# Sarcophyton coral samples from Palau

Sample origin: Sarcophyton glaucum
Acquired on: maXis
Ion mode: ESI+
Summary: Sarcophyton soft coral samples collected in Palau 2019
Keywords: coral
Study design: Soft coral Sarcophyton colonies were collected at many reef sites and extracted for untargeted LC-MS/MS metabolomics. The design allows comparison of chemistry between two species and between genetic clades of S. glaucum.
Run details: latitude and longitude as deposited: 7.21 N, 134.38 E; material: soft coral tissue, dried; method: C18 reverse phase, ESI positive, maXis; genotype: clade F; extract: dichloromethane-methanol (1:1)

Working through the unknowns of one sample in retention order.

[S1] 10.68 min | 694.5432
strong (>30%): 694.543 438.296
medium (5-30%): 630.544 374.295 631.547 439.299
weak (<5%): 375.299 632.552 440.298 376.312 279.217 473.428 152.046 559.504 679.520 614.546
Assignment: Reads as inorganic or metal-containing ion. A better scan would help confirm this.

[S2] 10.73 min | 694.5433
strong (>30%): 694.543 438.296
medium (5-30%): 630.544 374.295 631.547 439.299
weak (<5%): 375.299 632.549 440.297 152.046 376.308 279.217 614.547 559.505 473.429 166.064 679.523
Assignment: Reads as inorganic or metal-containing ion. A better scan would help confirm this.

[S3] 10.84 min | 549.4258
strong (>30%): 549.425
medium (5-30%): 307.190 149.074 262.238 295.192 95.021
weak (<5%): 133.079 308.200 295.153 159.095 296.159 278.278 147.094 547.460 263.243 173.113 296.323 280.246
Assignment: No formula scored well. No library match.

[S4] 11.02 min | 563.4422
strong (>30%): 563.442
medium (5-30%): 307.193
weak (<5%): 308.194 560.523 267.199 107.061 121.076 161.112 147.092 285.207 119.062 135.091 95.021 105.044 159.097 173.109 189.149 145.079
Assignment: Fragments with one fitting formula: 147.092 C9H11N2+, 121.076 C7H9N2+, 107.061 C6H7N2+, 105.044 C6H5N2+. No formula scored well. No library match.

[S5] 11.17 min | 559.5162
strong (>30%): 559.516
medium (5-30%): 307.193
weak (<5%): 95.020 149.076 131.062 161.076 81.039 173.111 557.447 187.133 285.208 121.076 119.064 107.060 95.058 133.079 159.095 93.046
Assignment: Fragments with one fitting formula: 121.076 C7H9N2+, 107.060 C6H7N2+. No formula scored well. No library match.

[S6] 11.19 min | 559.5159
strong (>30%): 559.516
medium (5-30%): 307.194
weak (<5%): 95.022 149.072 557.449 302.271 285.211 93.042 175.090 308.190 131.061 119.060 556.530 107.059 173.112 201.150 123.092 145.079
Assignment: Fragments with one fitting formula: 131.061 C8H7N2+. No formula scored well. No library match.

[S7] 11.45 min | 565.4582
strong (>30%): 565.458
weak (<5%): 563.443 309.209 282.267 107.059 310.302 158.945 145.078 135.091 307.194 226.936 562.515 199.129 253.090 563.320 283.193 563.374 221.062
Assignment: Fragments with one fitting formula: 135.091 C8H11N2+. Ranked ion formulas (unconfirmed): C33H61N2O5+ 0.21. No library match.

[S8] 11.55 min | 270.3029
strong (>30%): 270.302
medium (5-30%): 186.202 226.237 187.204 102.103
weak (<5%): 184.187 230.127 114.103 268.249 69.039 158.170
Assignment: No formula scored well. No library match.

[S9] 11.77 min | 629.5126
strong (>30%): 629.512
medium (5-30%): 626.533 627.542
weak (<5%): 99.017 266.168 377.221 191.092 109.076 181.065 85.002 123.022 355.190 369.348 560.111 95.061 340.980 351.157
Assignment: Reads as inorganic or metal-containing ion.

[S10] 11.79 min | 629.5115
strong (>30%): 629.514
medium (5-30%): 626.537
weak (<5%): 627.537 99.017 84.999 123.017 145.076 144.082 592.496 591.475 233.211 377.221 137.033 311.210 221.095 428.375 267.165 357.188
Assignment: Reads as inorganic or metal-containing ion.

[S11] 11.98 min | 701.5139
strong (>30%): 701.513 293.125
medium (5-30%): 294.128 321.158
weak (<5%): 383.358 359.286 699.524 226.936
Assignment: Ranked ion formulas (unconfirmed): C38H73N2O7S+ 0.42. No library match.

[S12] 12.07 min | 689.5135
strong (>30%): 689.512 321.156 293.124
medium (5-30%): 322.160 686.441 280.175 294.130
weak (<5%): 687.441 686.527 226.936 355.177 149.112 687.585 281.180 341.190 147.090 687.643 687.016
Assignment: Ranked ion formulas (unconfirmed): C37H73N2O7S+ 0.11. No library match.

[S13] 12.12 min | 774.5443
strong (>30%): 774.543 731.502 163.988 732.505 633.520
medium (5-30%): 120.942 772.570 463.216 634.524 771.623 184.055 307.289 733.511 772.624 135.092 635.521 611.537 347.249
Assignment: Best ion formula, uncertain: C43H78NNaO7P+. This ion alone may not settle the call.

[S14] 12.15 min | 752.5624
strong (>30%): 361.264 392.285
medium (5-30%): 362.270 307.289 611.537 689.494 203.163 [C11H23O3+] 294.306 133.078 121.076 91.028 752.566 [precursor] 393.286 687.483 269.213 109.075 321.303
weak (<5%): 171.096
Assignment: Best ion formula, uncertain: C43H79NO7P+. A better scan would help confirm this.

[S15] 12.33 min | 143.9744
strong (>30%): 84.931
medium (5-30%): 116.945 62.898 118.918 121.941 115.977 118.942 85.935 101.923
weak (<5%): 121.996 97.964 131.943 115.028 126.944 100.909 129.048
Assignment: Reads as inorganic or metal-containing ion.

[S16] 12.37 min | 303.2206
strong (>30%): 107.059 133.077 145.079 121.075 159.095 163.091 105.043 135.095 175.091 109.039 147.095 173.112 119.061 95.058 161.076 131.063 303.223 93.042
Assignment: No formula scored well. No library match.

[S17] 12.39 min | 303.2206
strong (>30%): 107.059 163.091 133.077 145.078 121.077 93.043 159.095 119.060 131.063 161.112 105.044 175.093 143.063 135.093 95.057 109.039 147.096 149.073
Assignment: No formula scored well. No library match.

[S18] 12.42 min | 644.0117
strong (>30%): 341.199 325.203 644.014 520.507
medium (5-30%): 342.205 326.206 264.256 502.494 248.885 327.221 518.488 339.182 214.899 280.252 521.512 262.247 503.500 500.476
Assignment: Reads as inorganic or metal-containing ion. A better scan would help confirm this.

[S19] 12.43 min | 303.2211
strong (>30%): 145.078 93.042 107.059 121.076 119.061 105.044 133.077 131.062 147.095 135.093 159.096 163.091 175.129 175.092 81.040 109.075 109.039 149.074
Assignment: No formula scored well. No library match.

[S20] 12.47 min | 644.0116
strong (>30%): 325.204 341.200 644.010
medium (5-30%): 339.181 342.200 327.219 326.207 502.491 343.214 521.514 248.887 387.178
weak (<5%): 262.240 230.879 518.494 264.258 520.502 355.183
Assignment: Reads as inorganic or metal-containing ion. A better scan would help confirm this.

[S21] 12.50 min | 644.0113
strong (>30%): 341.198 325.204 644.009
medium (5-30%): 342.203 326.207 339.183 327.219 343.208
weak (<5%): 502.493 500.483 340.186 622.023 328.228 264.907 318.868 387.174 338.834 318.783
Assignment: Reads as inorganic or metal-containing ion. A better scan would help confirm this.
